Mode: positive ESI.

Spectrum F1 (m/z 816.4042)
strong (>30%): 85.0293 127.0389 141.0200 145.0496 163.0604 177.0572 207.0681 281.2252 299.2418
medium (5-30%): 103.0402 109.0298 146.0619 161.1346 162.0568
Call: By mass alone: 85.0293 C4H5O2+. No formula scored well. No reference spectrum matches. Observed at 3.7 min.

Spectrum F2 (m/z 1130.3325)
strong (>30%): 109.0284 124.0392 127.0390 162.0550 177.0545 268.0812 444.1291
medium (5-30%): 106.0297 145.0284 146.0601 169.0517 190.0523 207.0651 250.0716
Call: No formula scored well. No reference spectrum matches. Observed at 3.8 min.

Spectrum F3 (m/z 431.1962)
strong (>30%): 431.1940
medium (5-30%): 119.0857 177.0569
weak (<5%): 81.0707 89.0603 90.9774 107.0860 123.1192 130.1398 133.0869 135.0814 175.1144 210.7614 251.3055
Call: By mass alone: 135.0814 C9H11O+, 133.0869 C6H13O3+, 119.0857 C9H11+, 107.0860 C8H11+, 89.0603 C4H9O2+, 81.0707 C6H9+. Often a marker: 89.0603 (polyethylene glycol unit); isomers are possible. No formula scored well. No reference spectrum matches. Observed at 3.9 min.

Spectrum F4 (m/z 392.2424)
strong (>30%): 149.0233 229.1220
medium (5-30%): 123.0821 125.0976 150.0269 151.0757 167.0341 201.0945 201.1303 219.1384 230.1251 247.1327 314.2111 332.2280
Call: Best ion formula, uncertain: C22H34NO5+. This ion alone may not settle the call. (p = 0.64). Observed at 4.0 min.

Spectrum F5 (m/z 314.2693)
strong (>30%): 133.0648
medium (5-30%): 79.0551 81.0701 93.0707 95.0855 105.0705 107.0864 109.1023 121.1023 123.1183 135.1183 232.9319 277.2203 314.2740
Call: Best ion formula, uncertain: C18H36NO3+. (p = 0.86). Observed at 4.6 min.

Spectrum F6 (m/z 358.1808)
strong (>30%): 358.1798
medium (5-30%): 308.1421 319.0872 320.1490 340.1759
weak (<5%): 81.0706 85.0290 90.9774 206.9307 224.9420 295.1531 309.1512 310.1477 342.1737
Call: By mass alone: 85.0290 C4H5O2+, 81.0706 C6H9+. No formula scored well. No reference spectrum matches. Observed at 4.6 min.

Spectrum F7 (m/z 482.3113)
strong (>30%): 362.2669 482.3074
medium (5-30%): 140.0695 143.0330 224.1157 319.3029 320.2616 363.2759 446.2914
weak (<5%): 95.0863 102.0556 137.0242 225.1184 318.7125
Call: Neutral losses: 2 H2O to 446.2914. Best ion formula, uncertain: C24H45NNaO7+. This ion alone may not settle the call. (p = 0.62). Observed at 4.6 min.

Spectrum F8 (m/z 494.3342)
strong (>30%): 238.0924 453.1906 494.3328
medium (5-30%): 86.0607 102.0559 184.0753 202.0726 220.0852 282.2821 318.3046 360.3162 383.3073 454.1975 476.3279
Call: Neutral losses: C6H8O6 to 318.3046. By mass alone: 102.0559 C4H8NO2+, 86.0607 C4H8NO+. No formula scored well. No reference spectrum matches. Observed at 4.7 min.

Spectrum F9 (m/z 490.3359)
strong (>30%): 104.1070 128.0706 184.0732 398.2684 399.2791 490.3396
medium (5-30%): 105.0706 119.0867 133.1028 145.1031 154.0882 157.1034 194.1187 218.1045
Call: By mass alone: 119.0867 C9H11+, 105.0706 C8H9+, 104.1070 C5H14NO+. Often a marker: 104.1070 (choline); isomers are possible. No formula scored well. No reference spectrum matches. Observed at 4.8 min.

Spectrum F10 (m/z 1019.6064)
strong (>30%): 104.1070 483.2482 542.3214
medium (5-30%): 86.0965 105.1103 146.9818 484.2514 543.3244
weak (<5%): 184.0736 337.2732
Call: By mass alone: 104.1070 C5H14NO+, 86.0965 C5H12N+. Often a marker: 104.1070 (choline); isomers are possible. No formula scored well. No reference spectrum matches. Observed at 5.0 min.

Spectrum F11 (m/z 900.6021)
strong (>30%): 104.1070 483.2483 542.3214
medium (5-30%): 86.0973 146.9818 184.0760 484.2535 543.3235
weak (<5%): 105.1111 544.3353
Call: By mass alone: 104.1070 C5H14NO+, 86.0973 C5H12N+. Often a marker: 104.1070 (choline); isomers are possible. No formula scored well. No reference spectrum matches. Observed at 5.0 min.

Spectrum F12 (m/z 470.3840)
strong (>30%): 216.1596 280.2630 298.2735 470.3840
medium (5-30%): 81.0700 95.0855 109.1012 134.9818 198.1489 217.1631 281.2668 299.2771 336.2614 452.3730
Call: Best ion formula, uncertain: C27H52NO5+. (p = 0.78). Observed at 5.1 min.

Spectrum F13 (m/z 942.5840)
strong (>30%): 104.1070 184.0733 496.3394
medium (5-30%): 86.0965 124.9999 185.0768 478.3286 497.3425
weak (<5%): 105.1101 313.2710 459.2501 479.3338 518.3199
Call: Best ion formula, uncertain: C46H90NO14P2+. This ion alone may not settle the call. (p = 0.55). Observed at 5.1 min.

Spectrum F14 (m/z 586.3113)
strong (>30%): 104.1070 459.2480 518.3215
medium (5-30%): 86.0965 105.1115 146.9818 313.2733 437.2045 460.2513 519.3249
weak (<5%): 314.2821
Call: By mass alone: 104.1070 C5H14NO+, 86.0965 C5H12N+. Often a marker: 104.1070 (choline); isomers are possible. No formula scored well. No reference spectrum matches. Observed at 5.1 min.

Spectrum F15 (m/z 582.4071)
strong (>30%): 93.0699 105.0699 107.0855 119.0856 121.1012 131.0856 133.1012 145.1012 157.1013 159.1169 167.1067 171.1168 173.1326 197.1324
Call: By mass alone: 173.1326 C13H17+, 159.1169 C12H15+, 157.1013 C12H13+, 145.1012 C11H13+, 133.1012 C10H13+, 121.1012 C9H13+, 119.0856 C9H11+, 107.0855 C8H11+. No formula scored well. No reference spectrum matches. Observed at 5.7 min.

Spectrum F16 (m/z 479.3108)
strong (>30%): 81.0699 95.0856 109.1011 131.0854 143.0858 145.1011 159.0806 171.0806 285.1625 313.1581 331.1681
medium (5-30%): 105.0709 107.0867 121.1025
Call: By mass alone: 145.1011 C11H13+, 143.0858 C11H11+, 131.0854 C10H11+, 109.1011 C8H13+, 107.0867 C8H11+, 105.0709 C8H9+, 95.0856 C7H11+, 81.0699 C6H9+. No formula scored well. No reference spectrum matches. Observed at 5.8 min.

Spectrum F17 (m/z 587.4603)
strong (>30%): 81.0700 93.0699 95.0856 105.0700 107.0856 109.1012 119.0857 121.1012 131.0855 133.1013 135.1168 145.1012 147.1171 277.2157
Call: By mass alone: 133.1013 C10H13+, 121.1012 C9H13+, 119.0857 C9H11+, 109.1012 C8H13+, 107.0856 C8H11+, 95.0856 C7H11+, 93.0699 C7H9+, 81.0700 C6H9+. Ranked ion formulas (unconfirmed): C32H63N2O7+ (score 0.09, explains 92%). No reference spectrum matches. Observed at 5.8 min.

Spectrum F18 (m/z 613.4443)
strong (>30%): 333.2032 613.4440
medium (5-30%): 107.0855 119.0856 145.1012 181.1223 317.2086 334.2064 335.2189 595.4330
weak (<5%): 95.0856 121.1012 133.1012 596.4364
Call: Neutral losses: H2O to 595.4330. By mass alone: 145.1012 C11H13+, 133.1012 C10H13+, 121.1012 C9H13+, 119.0856 C9H11+, 107.0855 C8H11+, 95.0856 C7H11+. Ranked ion formulas (unconfirmed): C33H61N2O8+ (score 0.26, explains 100%). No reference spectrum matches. Observed at 5.8 min.

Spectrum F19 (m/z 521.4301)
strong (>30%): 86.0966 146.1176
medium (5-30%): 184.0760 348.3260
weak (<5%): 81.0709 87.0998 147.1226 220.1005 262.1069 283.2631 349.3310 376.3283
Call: Ranked ion formulas (unconfirmed): C31H57N2O4+ (score 0.71, explains 85%). If C31H57N2O4+: fragment formulas: 348.3260 C23H42NO+, 146.1176 C7H16NO2+, 86.0966 C5H12N+. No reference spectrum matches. Observed at 5.8 min.

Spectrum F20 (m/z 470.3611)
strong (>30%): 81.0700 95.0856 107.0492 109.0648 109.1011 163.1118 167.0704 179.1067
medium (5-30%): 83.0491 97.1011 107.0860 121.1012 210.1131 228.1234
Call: By mass alone: 121.1012 C9H13+, 109.1011 C8H13+, 107.0860 C8H11+, 97.1011 C7H13+, 95.0856 C7H11+, 81.0700 C6H9+. No formula scored well. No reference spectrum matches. Observed at 6.0 min.

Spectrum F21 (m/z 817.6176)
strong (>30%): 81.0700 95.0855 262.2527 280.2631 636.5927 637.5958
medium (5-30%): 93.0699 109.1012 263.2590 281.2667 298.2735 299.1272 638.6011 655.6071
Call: By mass alone: 109.1012 C8H13+, 95.0855 C7H11+, 93.0699 C7H9+, 81.0700 C6H9+. No formula scored well. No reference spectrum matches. Observed at 6.1 min.

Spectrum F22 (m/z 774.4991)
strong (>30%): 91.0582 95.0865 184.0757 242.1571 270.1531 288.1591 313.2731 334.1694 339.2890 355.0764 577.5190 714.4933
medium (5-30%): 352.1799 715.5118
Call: By mass alone: 95.0865 C7H11+. No formula scored well. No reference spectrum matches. Observed at 6.1 min.

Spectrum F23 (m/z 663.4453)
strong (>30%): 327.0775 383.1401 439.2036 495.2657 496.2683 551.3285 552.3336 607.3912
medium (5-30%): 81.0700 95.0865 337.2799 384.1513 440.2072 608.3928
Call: By mass alone: 95.0865 C7H11+, 81.0700 C6H9+. No formula scored well. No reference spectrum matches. Observed at 6.3 min.

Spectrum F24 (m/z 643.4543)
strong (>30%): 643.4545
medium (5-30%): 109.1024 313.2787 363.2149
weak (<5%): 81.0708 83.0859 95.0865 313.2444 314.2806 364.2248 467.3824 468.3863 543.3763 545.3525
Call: Best ion formula, uncertain: C37H64NaO7+. This ion alone may not settle the call. Observed at 6.3 min.

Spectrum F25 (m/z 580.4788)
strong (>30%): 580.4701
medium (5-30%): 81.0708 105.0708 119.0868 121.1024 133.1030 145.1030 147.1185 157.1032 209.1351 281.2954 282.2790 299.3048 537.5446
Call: By mass alone: 105.0708 C8H9+, 81.0708 C6H9+. No formula scored well. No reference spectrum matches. Observed at 6.4 min.

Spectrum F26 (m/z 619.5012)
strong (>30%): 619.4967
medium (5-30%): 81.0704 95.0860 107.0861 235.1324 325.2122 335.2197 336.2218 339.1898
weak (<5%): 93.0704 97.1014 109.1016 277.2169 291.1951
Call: By mass alone: 109.1016 C8H13+, 107.0861 C8H11+, 97.1014 C7H13+, 95.0860 C7H11+, 93.0704 C7H9+, 81.0704 C6H9+. Ranked ion formulas (unconfirmed): C37H67N2O5+ (score 0.08, explains 94%). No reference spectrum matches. Observed at 6.4 min.

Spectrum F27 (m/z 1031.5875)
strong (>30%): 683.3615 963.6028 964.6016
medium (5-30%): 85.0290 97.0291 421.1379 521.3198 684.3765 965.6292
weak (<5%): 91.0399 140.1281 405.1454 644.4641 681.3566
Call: By mass alone: 97.0291 C5H5O2+, 85.0290 C4H5O2+. No formula scored well. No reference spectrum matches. Observed at 6.5 min.

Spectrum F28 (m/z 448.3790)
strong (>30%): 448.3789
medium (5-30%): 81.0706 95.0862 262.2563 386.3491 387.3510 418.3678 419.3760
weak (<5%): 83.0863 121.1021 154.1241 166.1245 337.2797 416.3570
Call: Neutral losses: CH2O to 418.3678. Best ion formula, uncertain: C28H50NO3+. (p = 0.53). Observed at 6.7 min.

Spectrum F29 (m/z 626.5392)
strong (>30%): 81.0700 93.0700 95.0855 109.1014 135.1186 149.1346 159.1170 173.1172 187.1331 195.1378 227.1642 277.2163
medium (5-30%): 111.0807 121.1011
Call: Best ion formula, uncertain: C37H72NO6+. (p = 0.78). Observed at 6.7 min.

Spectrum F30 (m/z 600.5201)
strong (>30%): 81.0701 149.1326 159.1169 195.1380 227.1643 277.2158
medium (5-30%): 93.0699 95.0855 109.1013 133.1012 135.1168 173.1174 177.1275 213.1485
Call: Best ion formula, uncertain: C35H70NO6+. (p = 0.59). Observed at 6.8 min.

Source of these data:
Species: Zea mays with Bacillus subtilis
Instrument: Q-Exactive
Preparation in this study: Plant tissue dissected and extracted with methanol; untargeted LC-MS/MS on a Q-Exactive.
Extract: methanol
Treatment: Bacillus subtilis inoculation
Material: corn plant tissue
Dataset: Corn-Bacillus Interaction V
Keywords: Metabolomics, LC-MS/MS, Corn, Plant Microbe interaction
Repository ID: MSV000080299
